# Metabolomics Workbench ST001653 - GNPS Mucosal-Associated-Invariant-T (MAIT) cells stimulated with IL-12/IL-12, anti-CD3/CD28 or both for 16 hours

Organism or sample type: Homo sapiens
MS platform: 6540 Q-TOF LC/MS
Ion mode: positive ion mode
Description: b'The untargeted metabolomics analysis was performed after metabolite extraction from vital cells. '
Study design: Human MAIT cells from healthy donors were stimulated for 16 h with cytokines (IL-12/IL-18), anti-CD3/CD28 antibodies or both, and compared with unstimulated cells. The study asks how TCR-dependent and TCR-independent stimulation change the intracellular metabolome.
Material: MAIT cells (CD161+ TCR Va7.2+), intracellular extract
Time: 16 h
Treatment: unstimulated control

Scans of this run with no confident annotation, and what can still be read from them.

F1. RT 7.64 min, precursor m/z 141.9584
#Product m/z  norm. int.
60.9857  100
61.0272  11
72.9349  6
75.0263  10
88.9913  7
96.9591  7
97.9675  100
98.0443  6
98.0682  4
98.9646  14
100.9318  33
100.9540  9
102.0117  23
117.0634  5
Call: Reads as inorganic or metal-containing ion. (p = 0.80)

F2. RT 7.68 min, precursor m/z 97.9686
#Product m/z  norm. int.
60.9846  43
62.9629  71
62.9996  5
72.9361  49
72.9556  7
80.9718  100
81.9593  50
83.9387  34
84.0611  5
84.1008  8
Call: Reads as inorganic or metal-containing ion. (p = 0.80)

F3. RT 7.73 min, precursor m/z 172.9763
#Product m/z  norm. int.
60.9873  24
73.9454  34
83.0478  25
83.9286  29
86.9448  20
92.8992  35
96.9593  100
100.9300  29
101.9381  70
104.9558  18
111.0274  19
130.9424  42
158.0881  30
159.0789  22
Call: Reads as inorganic or metal-containing ion. (p = 0.65)

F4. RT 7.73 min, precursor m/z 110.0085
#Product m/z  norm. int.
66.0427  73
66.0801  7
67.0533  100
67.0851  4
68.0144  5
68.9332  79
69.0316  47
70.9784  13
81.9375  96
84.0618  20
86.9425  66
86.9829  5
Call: Reads as inorganic or metal-containing ion. This scan alone may not settle the call. (p = 0.78)

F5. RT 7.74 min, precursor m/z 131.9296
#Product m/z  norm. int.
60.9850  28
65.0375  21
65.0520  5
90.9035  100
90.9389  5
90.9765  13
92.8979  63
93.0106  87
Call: Reads as inorganic or metal-containing ion. (p = 0.80)

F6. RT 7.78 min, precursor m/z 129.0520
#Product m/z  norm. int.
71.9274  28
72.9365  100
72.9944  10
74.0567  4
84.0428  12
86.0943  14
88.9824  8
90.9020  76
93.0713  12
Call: Reads as inorganic or metal-containing ion. This scan alone may not settle the call. (p = 0.78)

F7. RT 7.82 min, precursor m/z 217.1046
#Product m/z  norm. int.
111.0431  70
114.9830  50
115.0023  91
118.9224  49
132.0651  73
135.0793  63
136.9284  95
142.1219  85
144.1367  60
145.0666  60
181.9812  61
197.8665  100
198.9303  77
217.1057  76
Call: Unknown.

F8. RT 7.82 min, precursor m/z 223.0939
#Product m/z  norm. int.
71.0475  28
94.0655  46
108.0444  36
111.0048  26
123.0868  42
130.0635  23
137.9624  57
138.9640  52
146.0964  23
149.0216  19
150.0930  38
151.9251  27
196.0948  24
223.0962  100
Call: By mass alone: 146.0964 C10H12N+, 94.0655 C6H8N+.

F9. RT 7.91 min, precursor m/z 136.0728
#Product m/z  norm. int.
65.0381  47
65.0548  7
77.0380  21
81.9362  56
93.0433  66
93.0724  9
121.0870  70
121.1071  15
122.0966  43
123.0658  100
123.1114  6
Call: Composition C6H11NNaO+; not identified further. This ion alone may not settle the call. Much of the strong signal is not assigned to this ion.

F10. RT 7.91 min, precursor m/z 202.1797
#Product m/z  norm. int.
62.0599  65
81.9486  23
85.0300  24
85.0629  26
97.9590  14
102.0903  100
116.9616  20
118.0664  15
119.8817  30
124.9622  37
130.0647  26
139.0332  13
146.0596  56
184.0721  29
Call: [M+H]+ of C11H23NO2; a weak lead is 4-Hydroxy-1-(2-hydroxyethyl)-2,2,6,6-tetramethylpiperidine, CC1(C)CC(O)CC(C)(C)N1CCO or something close to it. Much of the strong signal is not assigned to this ion.

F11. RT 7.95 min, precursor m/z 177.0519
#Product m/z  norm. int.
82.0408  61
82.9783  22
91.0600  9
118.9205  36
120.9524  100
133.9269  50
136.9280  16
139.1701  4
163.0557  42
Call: Composition C8H10NaO3+; not identified further. This ion alone may not settle the call. Much of the strong signal is not assigned to this ion.

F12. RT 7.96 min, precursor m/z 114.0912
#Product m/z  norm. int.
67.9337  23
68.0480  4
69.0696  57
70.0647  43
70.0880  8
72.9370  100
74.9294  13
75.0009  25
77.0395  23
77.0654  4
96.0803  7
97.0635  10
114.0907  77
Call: Ion C6H12NO+, likely [M+H]+ of C6H11NO; structure open. Much of the strong signal is not assigned to this ion.

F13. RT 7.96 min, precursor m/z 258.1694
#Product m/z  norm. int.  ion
70.0634  15
74.9313  14
81.0698  90  C6H9+
84.0428  28
84.0787  20
86.0961  51  C5H12N+
96.0795  12
121.1003  13  C9H13+
123.1163  66  C9H15+
125.1235  20
132.1014  32  C6H14NO2+
198.9285  15
229.1037  11
258.1679  100  precursor
Call: Ion C13H24NO4+, likely [M+H]+ of C13H23NO4; structure open. Class: Carboxylic acids and derivatives. (p = 0.77)

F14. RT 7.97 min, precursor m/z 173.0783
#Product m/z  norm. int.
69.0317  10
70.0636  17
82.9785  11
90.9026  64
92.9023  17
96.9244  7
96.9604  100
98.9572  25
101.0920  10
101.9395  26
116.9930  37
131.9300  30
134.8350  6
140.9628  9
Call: Reads as inorganic or metal-containing ion. (p = 0.80)

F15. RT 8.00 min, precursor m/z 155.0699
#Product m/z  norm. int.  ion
63.0005  13
64.9258  7
65.0387  48  C5H5+ loss of C3H6O3
66.9837  18
67.0538  100  C5H7+ loss of C3H4O3
72.9361  30
72.9857  33
74.9286  9
77.0388  26  C6H5+ loss of C2H6O3
84.9600  21
95.0486  21  C6H7O+ loss of C2H4O2
109.0652  12  C7H9O+ loss of CH2O2
113.9603  19
140.0237  6
Call: Ion C8H11O3+, likely [M+H]+ of C8H10O3; structure open. (p = 0.88).
Possible structures for C8H10O3 [M+H]+ (probability): Syringol, COc1cccc(OC)c1O (38%); methyl 2-oxocyclohex-3-ene-1-carboxylate, COC(=O)C1CCC=CC1=O (6%); methyl (1S)-1-methyl-2-oxocyclopent-3-ene-1-carboxylate, COC(=O)C1(C)CC=CC1=O (4%); other (52%)

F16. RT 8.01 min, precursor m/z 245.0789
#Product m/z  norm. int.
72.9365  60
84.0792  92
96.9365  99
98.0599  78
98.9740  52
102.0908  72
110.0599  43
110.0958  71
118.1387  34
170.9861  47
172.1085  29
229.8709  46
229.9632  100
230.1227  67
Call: By mass alone: 110.0958 C7H12N+, 98.0599 C5H8NO+.

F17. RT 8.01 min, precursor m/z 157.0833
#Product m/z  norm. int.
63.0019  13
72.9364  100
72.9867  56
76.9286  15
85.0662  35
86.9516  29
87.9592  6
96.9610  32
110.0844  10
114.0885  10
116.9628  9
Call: Reads as inorganic or metal-containing ion. This scan alone may not settle the call. (p = 0.78)

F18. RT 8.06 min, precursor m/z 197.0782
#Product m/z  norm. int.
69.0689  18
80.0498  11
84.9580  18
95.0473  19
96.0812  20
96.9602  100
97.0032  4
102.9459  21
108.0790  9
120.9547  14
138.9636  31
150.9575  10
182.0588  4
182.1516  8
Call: By mass alone: 80.0498 C5H6N+, 69.0689 C5H9+.

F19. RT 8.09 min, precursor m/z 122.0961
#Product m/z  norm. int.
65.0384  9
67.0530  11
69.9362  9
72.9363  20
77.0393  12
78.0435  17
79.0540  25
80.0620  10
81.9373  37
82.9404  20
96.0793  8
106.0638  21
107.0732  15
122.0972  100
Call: Ion C8H12N+, likely [M+H]+ of C8H11N; structure open.

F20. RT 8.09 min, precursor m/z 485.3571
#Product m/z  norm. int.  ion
60.0446  3  C2H6NO+
84.0793  3
102.0914  35  C5H12NO+
103.0938  2
162.0763  2  C6H12NO4+
184.1698  22  C11H22NO+
185.1717  3
206.9853  4
210.1120  3  C11H16NO3+
302.1937  4
345.2293  3
385.2651  5
386.2697  5  C24H36NO3+ loss of C2H13NO3
485.3577  100  precursor
Call: Tentatively CC1(C)CC(OC(=O)CCC(=O)OC2CC(C)(C)N(CCO)C(C)(C)C2)CC(C)(C)N1CCO (C26H48N2O6, [M+H]+). (p = 0.60).
Possible structures for C26H48N2O6 [M+H]+ (probability): CC1(C)CC(OC(=O)CCC(=O)OC2CC(C)(C)N(CCO)C(C)(C)C2)CC(C)(C)N1CCO (60%); CCON1C(C)(C)CC(OC(=O)CCC(=O)OC2CC(C)(C)N(OCC)C(C)(C)C2)CC1(C)C (5%); other (35%)

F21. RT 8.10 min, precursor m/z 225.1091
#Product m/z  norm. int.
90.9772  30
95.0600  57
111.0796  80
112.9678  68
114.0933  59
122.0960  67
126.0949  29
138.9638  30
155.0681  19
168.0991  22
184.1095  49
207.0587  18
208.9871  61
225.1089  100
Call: By mass alone: 122.0960 C8H12N+, 95.0600 C5H7N2+.

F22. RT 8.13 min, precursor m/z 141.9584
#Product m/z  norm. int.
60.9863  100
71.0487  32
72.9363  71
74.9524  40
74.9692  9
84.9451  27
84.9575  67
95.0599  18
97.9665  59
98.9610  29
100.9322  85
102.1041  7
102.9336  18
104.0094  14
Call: Reads as inorganic or metal-containing ion. (p = 0.80)

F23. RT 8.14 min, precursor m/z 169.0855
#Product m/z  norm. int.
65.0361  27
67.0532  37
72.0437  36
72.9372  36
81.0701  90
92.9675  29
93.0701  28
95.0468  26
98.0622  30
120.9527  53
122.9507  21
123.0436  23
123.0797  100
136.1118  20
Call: Ion C9H13O3+, likely [M+H]+ of C9H12O3; structure open. Much of the strong signal is not assigned to this ion.

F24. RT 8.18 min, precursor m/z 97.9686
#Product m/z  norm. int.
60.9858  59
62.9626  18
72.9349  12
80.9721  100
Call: Reads as inorganic or metal-containing ion. (p = 0.80)

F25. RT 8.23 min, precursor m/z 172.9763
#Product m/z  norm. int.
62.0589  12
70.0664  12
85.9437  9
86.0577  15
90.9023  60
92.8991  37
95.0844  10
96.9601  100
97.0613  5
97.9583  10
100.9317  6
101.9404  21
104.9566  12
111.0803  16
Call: Reads as inorganic or metal-containing ion. This scan alone may not settle the call. (p = 0.78)

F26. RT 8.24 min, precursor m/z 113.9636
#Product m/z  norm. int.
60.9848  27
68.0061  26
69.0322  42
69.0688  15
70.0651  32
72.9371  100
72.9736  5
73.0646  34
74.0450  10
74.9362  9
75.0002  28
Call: Reads as inorganic or metal-containing ion. This scan alone may not settle the call. (p = 0.78)

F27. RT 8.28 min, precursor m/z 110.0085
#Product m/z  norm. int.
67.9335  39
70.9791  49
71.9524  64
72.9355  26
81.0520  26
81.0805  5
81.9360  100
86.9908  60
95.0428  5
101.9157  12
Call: Reads as inorganic or metal-containing ion. (p = 0.65)

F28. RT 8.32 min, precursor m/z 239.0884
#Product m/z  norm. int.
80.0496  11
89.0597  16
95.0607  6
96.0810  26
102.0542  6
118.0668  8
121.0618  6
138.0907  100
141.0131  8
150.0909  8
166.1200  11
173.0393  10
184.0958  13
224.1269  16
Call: By mass alone: 102.0542 C4H8NO2+, 89.0597 C4H9O2+. Possible markers: 89.0597 (polyethylene glycol unit). Formula candidates: C8H19N2O2S2+ (score 0.11, explains 55%).

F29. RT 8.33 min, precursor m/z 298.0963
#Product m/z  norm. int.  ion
61.0108  17  C2H5S+
115.0745  7  C6H11O2+
117.0404  12
119.0345  12  C5H3N4+
126.0910  9  C7H12NO+
129.0725  6  C7H13S+
136.0622  100  C5H6N5+
145.9976  8
153.0477  7  C7H9N2S+
172.9321  8
211.0173  10  C8H7N2O3S+ loss of C3H9N3
239.0794  6
243.0565  10  C11H9N5S+•
282.8837  6
Call: Tentatively 5'-methylthioadenosine, CSCC1OC(n2cnc3c(N)ncnc32)C(O)C1O (C11H15N5O3S, [M+H]+). Class: 5'-deoxyribonucleosides. (p = 0.57).
Possible structures for C11H15N5O3S [M+H]+ (probability): 5'-methylthioadenosine, CSCC1OC(n2cnc3c(N)ncnc32)C(O)C1O (57%); CSC1C(O)C(CO)OC1n1cnc2c(N)ncnc21 (5%); other (38%)
